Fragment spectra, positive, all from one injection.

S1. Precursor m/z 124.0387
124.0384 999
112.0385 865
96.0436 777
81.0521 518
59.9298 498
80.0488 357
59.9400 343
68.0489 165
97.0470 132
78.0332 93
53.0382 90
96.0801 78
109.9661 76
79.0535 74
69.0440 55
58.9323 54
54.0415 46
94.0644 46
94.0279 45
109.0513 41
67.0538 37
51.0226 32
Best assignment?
Ion C6H6NO2+, likely [M+H]+ of C6H5NO2; structure open. Confidence 0.72. Retention time: 12.1 min.
Structure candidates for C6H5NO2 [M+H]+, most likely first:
- 0.22 nicotinic acid, O=C(O)c1cccnc1
- 0.11 5-hydroxypyridine-2-carbaldehyde, O=Cc1ccc(O)cn1
- 0.67 other
Peak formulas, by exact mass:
- m/z 53.0382 C4H5+
- m/z 68.0489 C4H6N+
- m/z 78.0332 C5H4N+
- m/z 80.0488 C5H6N+
- m/z 94.0279 C5H4NO+
- m/z 96.0436 C5H6NO+
- m/z 124.0384 C6H6NO2+ precursor

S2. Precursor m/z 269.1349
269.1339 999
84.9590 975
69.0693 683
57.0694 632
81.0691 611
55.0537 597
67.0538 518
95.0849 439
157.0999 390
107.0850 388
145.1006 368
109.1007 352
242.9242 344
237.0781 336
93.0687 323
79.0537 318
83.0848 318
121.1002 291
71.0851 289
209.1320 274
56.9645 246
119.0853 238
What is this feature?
Ion formula probably C12H22NaO5+. The call may need more than this one scan. Confidence 0.75. Retention time: 12.0 min.
Peak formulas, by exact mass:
- m/z 55.0537 C4H7+
- m/z 57.0694 C4H9+
- m/z 67.0538 C5H7+
- m/z 69.0693 C5H9+
- m/z 71.0851 C5H11+
- m/z 79.0537 C6H7+
- m/z 81.0691 C6H9+
- m/z 83.0848 C6H11+
- m/z 93.0687 C7H9+
- m/z 95.0849 C7H11+
- m/z 107.0850 C8H11+
- m/z 109.1007 C8H13+
- m/z 119.0853 C9H11+
- m/z 121.1002 C9H13+
- m/z 145.1006 C11H13+
- m/z 269.1339 C12H22NaO5+ precursor

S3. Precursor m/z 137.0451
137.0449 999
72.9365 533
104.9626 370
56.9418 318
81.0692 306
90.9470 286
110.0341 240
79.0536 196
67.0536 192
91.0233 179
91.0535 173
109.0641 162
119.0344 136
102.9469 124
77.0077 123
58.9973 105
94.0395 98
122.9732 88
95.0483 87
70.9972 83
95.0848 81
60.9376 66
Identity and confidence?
Composition C5H5N4O+; not identified further. Some main peaks are unassigned, so the spectrum may be mixed. Retention time: 12.0 min.

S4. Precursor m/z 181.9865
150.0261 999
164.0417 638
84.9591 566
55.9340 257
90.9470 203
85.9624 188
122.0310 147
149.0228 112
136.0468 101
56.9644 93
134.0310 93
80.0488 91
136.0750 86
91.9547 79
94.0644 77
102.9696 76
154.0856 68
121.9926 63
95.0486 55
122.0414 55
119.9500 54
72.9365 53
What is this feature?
Not annotated. Retention time: 11.9 min.

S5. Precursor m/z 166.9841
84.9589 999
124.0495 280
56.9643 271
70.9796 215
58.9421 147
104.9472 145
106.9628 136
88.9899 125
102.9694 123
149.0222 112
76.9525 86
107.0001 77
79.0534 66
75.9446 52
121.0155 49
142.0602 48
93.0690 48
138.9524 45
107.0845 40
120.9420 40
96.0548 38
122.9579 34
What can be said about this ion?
Reads as inorganic or metal-containing ion. Confidence 0.80. Retention time: 12.1 min.

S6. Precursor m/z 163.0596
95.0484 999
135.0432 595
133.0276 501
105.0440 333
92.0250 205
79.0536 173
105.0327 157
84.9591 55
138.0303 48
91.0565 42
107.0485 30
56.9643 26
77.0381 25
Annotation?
Ion formula probably C6H11O5+. A better scan would help confirm this. Retention time: 12.1 min.

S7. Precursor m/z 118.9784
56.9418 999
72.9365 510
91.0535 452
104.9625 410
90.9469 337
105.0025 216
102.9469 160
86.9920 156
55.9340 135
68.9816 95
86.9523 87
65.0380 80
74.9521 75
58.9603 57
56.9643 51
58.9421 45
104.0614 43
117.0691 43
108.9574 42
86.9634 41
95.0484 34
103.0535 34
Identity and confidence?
Probably not a sample metabolite as such: iron adduct ion, FeC2H7O2+. Confidence 0.97. Retention time: 12.0 min.

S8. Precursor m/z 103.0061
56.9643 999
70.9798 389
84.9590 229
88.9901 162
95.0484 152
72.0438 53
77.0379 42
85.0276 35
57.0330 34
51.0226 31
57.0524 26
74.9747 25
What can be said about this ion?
Reads as inorganic or metal-containing ion. Confidence 0.80. Retention time: 12.0 min.

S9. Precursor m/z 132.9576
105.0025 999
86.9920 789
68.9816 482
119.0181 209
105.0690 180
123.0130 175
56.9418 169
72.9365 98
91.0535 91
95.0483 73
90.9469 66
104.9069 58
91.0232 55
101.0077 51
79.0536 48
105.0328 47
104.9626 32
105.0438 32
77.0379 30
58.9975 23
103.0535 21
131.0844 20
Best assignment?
Unassigned. Retention time: 12.1 min.

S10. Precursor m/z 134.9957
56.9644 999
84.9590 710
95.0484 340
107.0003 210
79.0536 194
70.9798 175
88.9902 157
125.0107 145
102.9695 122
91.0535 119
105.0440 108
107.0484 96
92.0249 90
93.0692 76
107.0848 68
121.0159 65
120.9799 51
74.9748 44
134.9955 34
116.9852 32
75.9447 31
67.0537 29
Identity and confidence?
Probably not a sample metabolite as such: calcium adduct ion, CaC2H7O4+. Confidence 0.78. Retention time: 12.1 min.

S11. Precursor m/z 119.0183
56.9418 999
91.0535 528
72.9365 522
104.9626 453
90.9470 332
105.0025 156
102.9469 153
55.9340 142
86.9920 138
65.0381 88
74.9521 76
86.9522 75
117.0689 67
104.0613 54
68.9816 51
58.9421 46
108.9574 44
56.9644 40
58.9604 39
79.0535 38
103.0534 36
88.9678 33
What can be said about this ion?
Reads as inorganic or metal-containing ion. Confidence 0.80. Retention time: 12.1 min.

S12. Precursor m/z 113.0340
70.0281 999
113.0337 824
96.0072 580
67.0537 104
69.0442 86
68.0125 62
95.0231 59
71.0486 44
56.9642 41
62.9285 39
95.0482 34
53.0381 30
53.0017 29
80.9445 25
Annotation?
[M+H]+ of C4H4N2O2; best candidate, uncertain: Uracil, O=c1cc[nH]c(=O)[nH]1. Likely class: Diazines. Confidence 0.61. Retention time: 12.0 min.
Structure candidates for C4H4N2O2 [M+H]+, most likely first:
- 0.61 Uracil, O=c1cc[nH]c(=O)[nH]1
- 0.39 other
Peak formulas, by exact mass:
- m/z 68.0125 C3H2NO+
- m/z 69.0442 C3H5N2+
- m/z 70.0281 C3H4NO+
- m/z 95.0231 C4H3N2O+
- m/z 96.0072 C4H2NO2+
- m/z 113.0337 C4H5N2O2+ precursor

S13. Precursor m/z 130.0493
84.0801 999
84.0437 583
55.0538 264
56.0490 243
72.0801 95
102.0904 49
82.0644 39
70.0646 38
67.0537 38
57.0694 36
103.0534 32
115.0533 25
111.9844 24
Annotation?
Ion C5H8NO3+, likely [M+H]+ of C5H7NO3; structure open. Likely class: Carboxylic acids and derivatives. Confidence 0.72. Retention time: 12.1 min.
Structure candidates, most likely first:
- 0.19 Pyroglutamic acid, O=C1CCC(C(=O)O)N1 as [M+H]+
- 0.11 glutamic acid, NC(CCC(=O)O)C(=O)O as [M+H-H2O]+
- 0.05 4-Oxoproline, O=C1CNC(C(=O)O)C1 as [M+H]+
- 0.65 other
Peak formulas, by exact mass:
- m/z 55.0538 C4H7+
- m/z 56.0490 C3H6N+
- m/z 84.0437 C4H6NO+

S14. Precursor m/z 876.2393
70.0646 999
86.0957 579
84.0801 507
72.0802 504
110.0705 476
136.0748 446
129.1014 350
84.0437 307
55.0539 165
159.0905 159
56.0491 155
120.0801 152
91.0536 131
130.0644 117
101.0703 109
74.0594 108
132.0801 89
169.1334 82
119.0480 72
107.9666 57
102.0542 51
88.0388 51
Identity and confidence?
Low-mass fragments fit 159.0905 C10H11N2+, 136.0748 C8H10NO+, 132.0801 C9H10N+, 130.0644 C9H8N+, 129.1014 C6H13N2O+, 120.0801 C8H10N+, 110.0705 C5H8N3+, 102.0542 C4H8NO2+, 101.0703 C4H9N2O+, 91.0536 C7H7+, 88.0388 C3H6NO2+, 86.0957 C5H12N+, 84.0801 C5H10N+, 84.0437 C4H6NO+, 74.0594 C3H8NO+, 72.0802 C4H10N+, 70.0646 C4H8N+, 56.0491 C3H6N+, 55.0539 C4H7+. Retention time: 12.1 min.

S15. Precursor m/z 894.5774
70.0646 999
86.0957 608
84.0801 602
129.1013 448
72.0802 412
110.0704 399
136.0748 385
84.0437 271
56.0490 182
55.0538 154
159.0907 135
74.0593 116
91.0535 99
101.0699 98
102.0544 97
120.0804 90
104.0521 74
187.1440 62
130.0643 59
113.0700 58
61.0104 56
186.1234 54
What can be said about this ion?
Low-mass fragments fit 159.0907 C10H11N2+, 136.0748 C8H10NO+, 130.0643 C9H8N+, 129.1013 C6H13N2O+, 120.0804 C8H10N+, 113.0700 C5H9N2O+, 110.0704 C5H8N3+, 102.0544 C4H8NO2+, 101.0699 C4H9N2O+, 91.0535 C7H7+, 86.0957 C5H12N+, 84.0801 C5H10N+, 84.0437 C4H6NO+, 74.0593 C3H8NO+, 72.0802 C4H10N+, 70.0646 C4H8N+, 56.0490 C3H6N+, 55.0538 C4H7+. Retention time: 12.1 min.

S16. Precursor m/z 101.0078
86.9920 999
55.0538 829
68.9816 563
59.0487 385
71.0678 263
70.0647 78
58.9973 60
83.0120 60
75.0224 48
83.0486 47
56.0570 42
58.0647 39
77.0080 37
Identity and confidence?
Probably not a sample metabolite as such: magnesium adduct ion, MgC2H5O3+. Confidence 0.97. Retention time: 12.1 min.

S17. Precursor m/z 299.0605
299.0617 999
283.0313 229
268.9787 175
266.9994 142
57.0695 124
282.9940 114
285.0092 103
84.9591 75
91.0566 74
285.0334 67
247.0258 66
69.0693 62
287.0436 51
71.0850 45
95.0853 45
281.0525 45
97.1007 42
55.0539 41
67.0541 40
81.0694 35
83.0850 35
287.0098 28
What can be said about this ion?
Low-mass fragments fit 97.1007 C7H13+, 95.0853 C7H11+, 83.0850 C6H11+, 81.0694 C6H9+, 71.0850 C5H11+, 69.0693 C5H9+, 67.0541 C5H7+, 57.0695 C4H9+, 55.0539 C4H7+. Retention time: 12.1 min.

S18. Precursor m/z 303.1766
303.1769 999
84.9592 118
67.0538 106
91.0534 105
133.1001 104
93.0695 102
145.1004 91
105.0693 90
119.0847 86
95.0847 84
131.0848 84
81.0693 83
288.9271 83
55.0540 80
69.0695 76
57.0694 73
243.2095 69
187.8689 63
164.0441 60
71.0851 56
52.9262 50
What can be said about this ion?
Ion formula probably C11H23N6O4+. The call may need more than this one scan. Confidence 0.74. Retention time: 11.9 min.
Peak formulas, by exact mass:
- m/z 55.0540 C4H7+
- m/z 57.0694 C4H9+
- m/z 67.0538 C5H7+
- m/z 69.0695 C5H9+
- m/z 71.0851 C5H11+
- m/z 81.0693 C6H9+
- m/z 91.0534 C7H7+
- m/z 93.0695 C7H9+
- m/z 95.0847 C7H11+
- m/z 164.0441 C7H6N3O2+
- m/z 303.1769 C11H23N6O4+ precursor

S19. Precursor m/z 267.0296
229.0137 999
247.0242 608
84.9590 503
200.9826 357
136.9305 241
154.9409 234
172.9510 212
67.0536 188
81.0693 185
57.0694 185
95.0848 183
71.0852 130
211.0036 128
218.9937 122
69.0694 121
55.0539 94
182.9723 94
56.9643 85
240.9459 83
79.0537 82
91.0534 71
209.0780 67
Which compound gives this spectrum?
Reads as metal adduct ion. Confidence 0.58. Retention time: 11.9 min.

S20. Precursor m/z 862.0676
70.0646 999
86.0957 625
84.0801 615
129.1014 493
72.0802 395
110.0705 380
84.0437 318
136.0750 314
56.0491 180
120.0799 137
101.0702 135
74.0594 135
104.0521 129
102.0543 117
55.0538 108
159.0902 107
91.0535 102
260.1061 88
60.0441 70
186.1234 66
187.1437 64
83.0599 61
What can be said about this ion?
Low-mass fragments fit 159.0902 C10H11N2+, 136.0750 C8H10NO+, 129.1014 C6H13N2O+, 120.0799 C8H10N+, 110.0705 C5H8N3+, 102.0543 C4H8NO2+, 101.0702 C4H9N2O+, 91.0535 C7H7+, 86.0957 C5H12N+, 84.0801 C5H10N+, 84.0437 C4H6NO+, 83.0599 C4H7N2+, 74.0594 C3H8NO+, 72.0802 C4H10N+, 70.0646 C4H8N+, 60.0441 C2H6NO+, 56.0491 C3H6N+, 55.0538 C4H7+. Retention time: 12.1 min.

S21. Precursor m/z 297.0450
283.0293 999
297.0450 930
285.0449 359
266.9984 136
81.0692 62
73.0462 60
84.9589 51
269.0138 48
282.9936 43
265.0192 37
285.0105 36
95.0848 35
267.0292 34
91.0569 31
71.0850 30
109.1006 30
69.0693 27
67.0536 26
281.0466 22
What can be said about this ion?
Ranked ion formulas (unconfirmed): C10H17O6S2+, score 0.35; C10H9N4O7+, score 0.12. Low-mass fragments fit 81.0692 C6H9+. Retention time: 12.1 min.

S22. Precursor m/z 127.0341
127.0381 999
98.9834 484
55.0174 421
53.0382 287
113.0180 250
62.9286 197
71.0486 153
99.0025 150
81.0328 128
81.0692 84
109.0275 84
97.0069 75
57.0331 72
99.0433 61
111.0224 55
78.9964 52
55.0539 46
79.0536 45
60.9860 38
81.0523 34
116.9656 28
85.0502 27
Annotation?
Precursor loses C2H4 to 99.0025. Low-mass fragments fit 71.0486 C4H7O+. Retention time: 12.1 min.

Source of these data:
MS platform: Orbitrap Fusion Lumos
Sample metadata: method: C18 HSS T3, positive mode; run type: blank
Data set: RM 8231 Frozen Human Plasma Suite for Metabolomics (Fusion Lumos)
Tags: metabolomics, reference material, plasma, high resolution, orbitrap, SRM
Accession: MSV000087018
